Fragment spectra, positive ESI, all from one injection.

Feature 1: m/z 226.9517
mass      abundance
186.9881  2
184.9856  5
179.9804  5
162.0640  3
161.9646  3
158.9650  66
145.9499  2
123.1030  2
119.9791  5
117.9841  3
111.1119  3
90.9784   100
Likely inorganic or metal-containing ion. (p = 0.80). tR 14.6 min.

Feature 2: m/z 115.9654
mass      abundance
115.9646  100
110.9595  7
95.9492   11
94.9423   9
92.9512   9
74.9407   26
Likely inorganic or metal-containing ion. (p = 0.80). tR 14.7 min.

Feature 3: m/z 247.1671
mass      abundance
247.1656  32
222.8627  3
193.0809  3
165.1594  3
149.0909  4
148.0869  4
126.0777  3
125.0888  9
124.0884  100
The ion is C12H19N6+. A better scan would help confirm this. (p = 0.97). tR 14.7 min.

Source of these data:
Organism or sample type: Mus musculus
Instrument: maXis
Preparation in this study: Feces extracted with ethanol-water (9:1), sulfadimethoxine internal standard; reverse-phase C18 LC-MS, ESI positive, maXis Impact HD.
Genotype: Cd8a knockout
Strain: C57Bl/6
Antibiotics: none
Extract: ethanol-water (9:1)
Time: 11 months
Material: feces
Health: Colon, NASH, obese, CD8KO
Method: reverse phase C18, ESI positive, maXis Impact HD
Treatment: high-fat diet
Dataset: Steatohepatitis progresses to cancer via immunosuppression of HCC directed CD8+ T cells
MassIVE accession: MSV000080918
